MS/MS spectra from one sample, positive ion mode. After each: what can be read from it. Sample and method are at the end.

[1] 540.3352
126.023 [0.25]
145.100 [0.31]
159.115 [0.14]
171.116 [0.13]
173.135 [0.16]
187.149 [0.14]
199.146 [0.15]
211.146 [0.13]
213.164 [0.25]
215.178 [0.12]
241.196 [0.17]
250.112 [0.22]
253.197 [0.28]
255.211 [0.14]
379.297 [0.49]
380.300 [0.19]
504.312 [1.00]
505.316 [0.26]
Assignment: Composition C29H50NO6S+; not identified further. Another ion of the same compound would help confirm this. Observed at 287 s.

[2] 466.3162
158.084 [0.20]
159.116 [0.15]
185.131 [0.14]
197.132 [0.17] (C15H17+)
199.149 [0.40]
209.133 [0.55] (C16H17+)
211.148 [0.18] (C16H19+)
213.162 [0.36]
225.165 [0.21]
227.142 [0.40] (C16H19O+)
227.182 [0.25]
295.242 [0.18]
319.242 [0.53] (C24H31+)
320.244 [0.14]
337.253 [0.95] (C24H33O+)
338.257 [0.23]
412.284 [1.00] (C26H38NO3+ (3 H2O lost))
413.287 [0.24]
Assignment: Likely glycocholic acid, CC(CCC(=O)NCC(=O)O)C1CCC2C3C(O)CC4CC(O)CCC4(C)C3CC(O)C12C (C26H43NO6, [M+H]+). Likely class: Steroids and steroid derivatives. (p = 0.88). Observed at 269 s.
Possible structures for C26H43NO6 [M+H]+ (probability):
- glycocholic acid, CC(CCC(=O)NCC(=O)O)C1CCC2C3C(O)CC4CC(O)CCC4(C)C3CC(O)C12C 88%
- none of these 12%

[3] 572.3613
123.119 [0.12]
145.101 [0.35] (C11H13+)
159.117 [0.37] (C12H15+)
173.135 [0.15] (C10H21S+)
187.151 [0.13] (C11H23S+)
201.168 [0.15]
213.164 [0.25] (C16H21+)
227.184 [0.22] (C14H27S+)
241.194 [0.12]
253.198 [0.32] (C16H29S+)
255.209 [0.22]
264.127 [0.41] (C11H22NO4S+)
393.318 [0.55] (C25H45OS+)
394.318 [0.20]
411.329 [0.15] (C25H47O2S+)
518.326 [1.00]
519.331 [0.35]
536.340 [0.12] (C30H50NO5S+ (2 H2O lost))
Assignment: Ion formula probably C30H54NO7S+. Likely class: Steroids and steroid derivatives. (p = 0.79). Observed at 295 s.

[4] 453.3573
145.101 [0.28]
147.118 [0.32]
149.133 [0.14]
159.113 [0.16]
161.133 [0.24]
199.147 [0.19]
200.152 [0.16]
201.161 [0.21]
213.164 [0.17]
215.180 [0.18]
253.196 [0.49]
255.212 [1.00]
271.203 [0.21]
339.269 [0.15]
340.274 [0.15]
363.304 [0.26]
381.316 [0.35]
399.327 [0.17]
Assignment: Composition C27H49O5+; not identified further. Observed at 271 s.

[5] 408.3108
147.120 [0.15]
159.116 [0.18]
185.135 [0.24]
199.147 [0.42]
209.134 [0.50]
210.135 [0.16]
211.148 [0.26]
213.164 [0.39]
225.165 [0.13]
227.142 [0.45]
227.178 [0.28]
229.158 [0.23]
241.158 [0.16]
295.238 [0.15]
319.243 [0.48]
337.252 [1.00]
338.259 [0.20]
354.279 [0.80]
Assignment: Losses from the precursor: 3 H2O to 354.279. By mass alone: 159.116 C12H15+. Observed at 271 s.

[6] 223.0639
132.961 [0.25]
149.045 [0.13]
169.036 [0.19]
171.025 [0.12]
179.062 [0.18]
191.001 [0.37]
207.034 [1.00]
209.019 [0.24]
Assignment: Ion formula probably C9H19S3+. Observed at 279 s.

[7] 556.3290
126.022 [0.13] (C2H8NO3S+)
145.100 [0.10]
159.117 [0.09] (C12H15+)
213.164 [0.12] (C16H21+)
220.064 [0.10] (C8H14NO4S+)
227.180 [0.13] (C17H23+)
238.075 [0.15] (C8H16NO5S+)
241.195 [0.13] (C18H25+)
250.111 [0.14] (C10H20NO4S+)
253.194 [0.11] (C19H25+)
255.210 [0.17] (C19H27+)
379.300 [0.40] (C27H39O+)
380.302 [0.07]
397.310 [0.12] (C27H41O2+)
475.343 [0.09] (C29H47O5+ (H3NO2S lost))
504.314 [1.00]
505.317 [0.24]
522.325 [0.06]
Assignment: Composition C29H50NO7S+; not identified further. Likely class: Steroids and steroid derivatives. (p = 0.95). Observed at 284 s.

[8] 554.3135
145.100 [0.25]
209.133 [0.23] (C16H17+)
223.150 [0.27]
241.196 [0.27] (C18H25+)
249.165 [0.36] (C19H21+)
251.180 [0.26] (C19H23+)
267.175 [0.95] (C19H23O+)
268.180 [0.32]
269.191 [0.24] (C19H25O+)
347.268 [0.21]
365.285 [0.18] (C26H37O+)
375.266 [0.44]
393.279 [1.00] (C27H37O2+)
394.280 [0.28]
500.287 [0.27]
501.279 [0.17]
518.292 [0.97] (C29H44NO5S+ (2 H2O lost))
519.297 [0.37]
Assignment: Likely formula C29H47NO7S ([M+H]+, ion C29H48NO7S+). Likely class: Steroids and steroid derivatives. (p = 0.77). Observed at 266 s.
Possible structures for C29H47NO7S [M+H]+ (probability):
- CC(CCCC(C)C1CCC2C3C(O)CC4=CC(=O)CCC4(C)C3CC(O)C12C)C(=O)NCCS(=O)(=O)O (in silico) 17%
- none of these 83%

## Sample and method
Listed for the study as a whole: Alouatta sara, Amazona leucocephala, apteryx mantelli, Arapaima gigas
MS platform: maXis
Sample metadata: method: Kinetex Polar C18, qTOF maXis, positive mode; extract: methanol, 6x diluted
Project: FB-IIN-GNPS Bile acids animal extracts 88 pos
Repository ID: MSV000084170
